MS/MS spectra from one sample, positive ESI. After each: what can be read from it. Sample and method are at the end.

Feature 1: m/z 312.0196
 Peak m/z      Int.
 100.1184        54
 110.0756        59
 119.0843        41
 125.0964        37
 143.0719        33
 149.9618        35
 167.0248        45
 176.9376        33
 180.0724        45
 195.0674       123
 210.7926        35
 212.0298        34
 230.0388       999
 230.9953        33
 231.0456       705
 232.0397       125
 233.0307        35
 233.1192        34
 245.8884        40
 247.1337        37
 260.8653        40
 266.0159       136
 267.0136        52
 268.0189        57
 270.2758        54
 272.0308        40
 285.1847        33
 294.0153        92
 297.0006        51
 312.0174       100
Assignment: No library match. Tentative formulas, best first: C12H11ClN3O3S+, score 0.18. tR 4.4 min.

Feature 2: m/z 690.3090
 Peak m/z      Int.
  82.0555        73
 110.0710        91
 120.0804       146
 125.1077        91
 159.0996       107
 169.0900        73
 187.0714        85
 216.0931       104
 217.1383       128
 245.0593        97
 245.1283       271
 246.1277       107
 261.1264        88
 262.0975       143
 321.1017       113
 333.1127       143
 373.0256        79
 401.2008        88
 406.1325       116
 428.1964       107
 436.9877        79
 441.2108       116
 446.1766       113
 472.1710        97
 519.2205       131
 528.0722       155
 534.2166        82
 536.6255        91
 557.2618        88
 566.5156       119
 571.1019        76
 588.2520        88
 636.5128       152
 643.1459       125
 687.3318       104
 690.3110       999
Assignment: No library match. No confident formula. Fragments with one fitting formula: 125.1077 C7H13N2+, 120.0804 C8H10N+. tR 2.2 min.

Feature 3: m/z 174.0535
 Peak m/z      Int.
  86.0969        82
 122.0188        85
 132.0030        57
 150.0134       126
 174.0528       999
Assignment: Best ion formula, uncertain: C8H9NNaO2+. This ion alone may not settle the call. tR 0.9 min.

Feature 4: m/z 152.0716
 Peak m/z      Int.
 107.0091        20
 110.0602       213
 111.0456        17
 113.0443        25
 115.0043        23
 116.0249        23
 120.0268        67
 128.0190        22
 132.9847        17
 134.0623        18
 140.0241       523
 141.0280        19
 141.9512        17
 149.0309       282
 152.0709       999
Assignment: Composition C8H10NO2+; not identified further. tR 0.9 min.

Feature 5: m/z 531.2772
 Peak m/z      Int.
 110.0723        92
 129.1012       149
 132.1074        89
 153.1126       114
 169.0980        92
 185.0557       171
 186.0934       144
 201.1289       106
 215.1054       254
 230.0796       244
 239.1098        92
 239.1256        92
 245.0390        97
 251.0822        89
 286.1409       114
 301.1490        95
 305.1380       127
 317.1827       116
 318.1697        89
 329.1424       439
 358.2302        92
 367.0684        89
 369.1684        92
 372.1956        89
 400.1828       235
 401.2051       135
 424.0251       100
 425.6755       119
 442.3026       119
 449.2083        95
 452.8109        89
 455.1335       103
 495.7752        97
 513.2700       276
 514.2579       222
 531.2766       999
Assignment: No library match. No confident formula. Fragments with one fitting formula: 153.1126 C7H13N4+. tR 2.3 min.

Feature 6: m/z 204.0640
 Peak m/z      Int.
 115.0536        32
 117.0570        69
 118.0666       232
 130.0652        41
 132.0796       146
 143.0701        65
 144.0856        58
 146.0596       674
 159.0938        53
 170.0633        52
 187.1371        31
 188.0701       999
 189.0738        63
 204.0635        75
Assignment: Composition C11H10NO3+; not identified further. tR 1.6 min.

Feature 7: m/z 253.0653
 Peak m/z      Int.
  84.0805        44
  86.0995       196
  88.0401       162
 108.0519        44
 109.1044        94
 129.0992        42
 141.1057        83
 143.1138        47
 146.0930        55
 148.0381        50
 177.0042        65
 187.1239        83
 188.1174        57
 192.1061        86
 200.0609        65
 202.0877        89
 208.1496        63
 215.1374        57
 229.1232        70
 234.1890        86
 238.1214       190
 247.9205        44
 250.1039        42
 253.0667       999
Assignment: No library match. No confident formula. Fragments with one fitting formula: 88.0401 C3H6NO2+, 84.0805 C5H10N+. tR 0.9 min.

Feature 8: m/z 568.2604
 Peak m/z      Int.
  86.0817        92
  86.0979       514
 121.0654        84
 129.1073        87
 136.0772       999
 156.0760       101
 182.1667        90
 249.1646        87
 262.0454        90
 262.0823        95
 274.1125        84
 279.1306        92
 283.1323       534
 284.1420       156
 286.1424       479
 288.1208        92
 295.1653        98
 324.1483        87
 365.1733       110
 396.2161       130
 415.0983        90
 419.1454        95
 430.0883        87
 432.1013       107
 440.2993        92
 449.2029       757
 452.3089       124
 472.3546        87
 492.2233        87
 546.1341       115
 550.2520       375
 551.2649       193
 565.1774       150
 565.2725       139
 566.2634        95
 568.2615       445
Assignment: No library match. No confident formula. Fragments with one fitting formula: 156.0760 C6H10N3O2+, 121.0654 C8H9O+. tR 2.3 min.

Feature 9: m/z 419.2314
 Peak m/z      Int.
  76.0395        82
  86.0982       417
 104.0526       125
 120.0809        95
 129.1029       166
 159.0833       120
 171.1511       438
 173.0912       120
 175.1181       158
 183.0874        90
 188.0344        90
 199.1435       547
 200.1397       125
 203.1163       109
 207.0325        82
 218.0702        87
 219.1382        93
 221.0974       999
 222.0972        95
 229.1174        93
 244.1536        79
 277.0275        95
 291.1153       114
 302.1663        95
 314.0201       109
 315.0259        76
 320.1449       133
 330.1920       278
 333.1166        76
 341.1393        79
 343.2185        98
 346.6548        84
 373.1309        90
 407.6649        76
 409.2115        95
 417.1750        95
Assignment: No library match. No confident formula. Fragments with one fitting formula: 173.0912 C7H13N2O3+, 129.1029 C6H13N2O+, 120.0809 C8H10N+, 76.0395 C2H6NO2+. tR 2.3 min.

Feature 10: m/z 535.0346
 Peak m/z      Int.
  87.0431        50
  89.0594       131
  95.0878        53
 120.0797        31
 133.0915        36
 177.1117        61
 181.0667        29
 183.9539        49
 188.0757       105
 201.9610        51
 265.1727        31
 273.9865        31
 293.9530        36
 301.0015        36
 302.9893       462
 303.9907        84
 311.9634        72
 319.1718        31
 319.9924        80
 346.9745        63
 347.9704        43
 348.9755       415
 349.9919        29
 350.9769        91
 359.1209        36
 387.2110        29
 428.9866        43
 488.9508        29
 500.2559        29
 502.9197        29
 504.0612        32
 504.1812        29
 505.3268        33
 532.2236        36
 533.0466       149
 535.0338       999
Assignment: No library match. No confident formula. Fragments with one fitting formula: 120.0797 C8H10N+, 89.0594 C4H9O2+, 87.0431 C4H7O2+. tR 3.7 min.

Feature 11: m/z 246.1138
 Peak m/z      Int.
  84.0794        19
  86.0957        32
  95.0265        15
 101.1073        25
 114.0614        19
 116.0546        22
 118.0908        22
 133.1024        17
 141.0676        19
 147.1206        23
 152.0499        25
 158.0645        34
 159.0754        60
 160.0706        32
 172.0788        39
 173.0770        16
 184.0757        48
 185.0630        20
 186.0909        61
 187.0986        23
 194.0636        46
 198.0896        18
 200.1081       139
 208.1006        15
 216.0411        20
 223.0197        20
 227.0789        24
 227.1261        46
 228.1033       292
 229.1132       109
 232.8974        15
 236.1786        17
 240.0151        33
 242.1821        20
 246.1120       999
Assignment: Composition C14H16NO3+; not identified further. A better scan would help confirm this. tR 2.7 min.

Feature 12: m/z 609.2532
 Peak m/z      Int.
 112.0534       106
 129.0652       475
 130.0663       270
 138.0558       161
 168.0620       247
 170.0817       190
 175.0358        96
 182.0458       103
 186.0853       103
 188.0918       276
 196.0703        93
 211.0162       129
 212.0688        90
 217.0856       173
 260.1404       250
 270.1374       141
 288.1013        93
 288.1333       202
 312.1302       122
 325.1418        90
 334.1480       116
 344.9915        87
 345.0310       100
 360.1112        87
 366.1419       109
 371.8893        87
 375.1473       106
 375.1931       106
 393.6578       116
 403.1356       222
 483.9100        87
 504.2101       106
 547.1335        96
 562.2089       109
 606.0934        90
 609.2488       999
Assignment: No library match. No confident formula. Fragments with one fitting formula: 170.0817 C8H12NO3+, 129.0652 C5H9N2O2+. tR 2.0 min.

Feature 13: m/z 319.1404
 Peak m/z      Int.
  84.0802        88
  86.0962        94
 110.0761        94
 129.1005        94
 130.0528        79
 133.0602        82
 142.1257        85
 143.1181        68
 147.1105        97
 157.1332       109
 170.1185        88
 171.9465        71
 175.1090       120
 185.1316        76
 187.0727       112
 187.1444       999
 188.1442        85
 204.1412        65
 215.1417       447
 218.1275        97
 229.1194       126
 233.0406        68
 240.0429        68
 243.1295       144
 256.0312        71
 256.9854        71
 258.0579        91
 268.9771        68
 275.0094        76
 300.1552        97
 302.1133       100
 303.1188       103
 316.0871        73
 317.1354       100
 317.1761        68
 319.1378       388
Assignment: Best ion formula, uncertain: C15H19N4O4+. This spectrum alone may not be enough to confirm it. tR 0.6 min.

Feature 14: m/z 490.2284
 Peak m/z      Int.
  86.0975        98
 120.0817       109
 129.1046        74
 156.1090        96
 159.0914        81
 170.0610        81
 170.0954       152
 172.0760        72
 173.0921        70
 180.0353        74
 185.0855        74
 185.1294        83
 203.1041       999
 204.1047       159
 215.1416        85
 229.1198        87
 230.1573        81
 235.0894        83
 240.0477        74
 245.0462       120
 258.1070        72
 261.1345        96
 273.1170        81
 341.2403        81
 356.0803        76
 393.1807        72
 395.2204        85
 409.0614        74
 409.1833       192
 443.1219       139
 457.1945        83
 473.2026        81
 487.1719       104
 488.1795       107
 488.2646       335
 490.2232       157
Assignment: Best ion formula, uncertain: C23H32N5O7+. A better scan would help confirm this. tR 2.3 min.
Ranked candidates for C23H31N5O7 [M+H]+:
Gly-Phe-Hyp-Gly-Pro, NCC(=O)NC(Cc1ccccc1)C(=O)N1CC(O)CC1C(=O)NCC(=O)N1CCCC1C(=O)O, p=0.28
other, p=0.72
Peaks:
490.2232 = precursor
473.2026 = C23H29N4O7+
409.1833 = C19H27N3O7+•
261.1345 = C13H17N4O2+
258.1070 = C10H16N3O5+
215.1416 = C15H19O+
203.1041 = C11H13N3O+•
173.0921 = C7H13N2O3+
172.0760 = C11H10NO+
170.0954 = C12H12N+
159.0914 = C10H11N2+

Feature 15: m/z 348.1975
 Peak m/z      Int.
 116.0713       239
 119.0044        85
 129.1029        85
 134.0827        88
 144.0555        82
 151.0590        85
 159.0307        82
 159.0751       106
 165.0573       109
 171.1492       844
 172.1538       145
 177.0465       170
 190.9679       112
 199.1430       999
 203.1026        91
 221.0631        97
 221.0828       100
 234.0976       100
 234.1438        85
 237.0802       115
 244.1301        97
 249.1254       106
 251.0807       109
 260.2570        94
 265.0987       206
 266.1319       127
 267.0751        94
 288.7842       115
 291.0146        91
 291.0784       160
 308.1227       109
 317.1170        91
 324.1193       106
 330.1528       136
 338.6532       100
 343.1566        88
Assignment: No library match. No confident formula. Fragments with one fitting formula: 129.1029 C6H13N2O+, 116.0713 C5H10NO2+. tR 2.3 min.

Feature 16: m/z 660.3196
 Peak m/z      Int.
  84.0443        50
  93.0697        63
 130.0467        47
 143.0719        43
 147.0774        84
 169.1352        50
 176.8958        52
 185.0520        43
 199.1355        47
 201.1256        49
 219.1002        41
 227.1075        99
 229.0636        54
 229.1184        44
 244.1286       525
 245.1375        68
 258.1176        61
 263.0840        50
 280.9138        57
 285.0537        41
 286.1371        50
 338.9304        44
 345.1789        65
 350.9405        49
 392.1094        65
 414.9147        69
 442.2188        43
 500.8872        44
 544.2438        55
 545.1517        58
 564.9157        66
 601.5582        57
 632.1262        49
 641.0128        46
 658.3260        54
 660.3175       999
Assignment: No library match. No confident formula. Fragments with one fitting formula: 93.0697 C7H9+, 84.0443 C4H6NO+. tR 1.8 min.

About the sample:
Source: Homo sapiens
MS platform: maXis impact HD
Study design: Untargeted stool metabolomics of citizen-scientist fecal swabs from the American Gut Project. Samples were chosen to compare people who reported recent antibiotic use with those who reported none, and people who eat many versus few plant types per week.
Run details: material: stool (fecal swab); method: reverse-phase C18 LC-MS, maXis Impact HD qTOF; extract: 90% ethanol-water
Project: American Gut Phase 1 - Metabolomics
Accession: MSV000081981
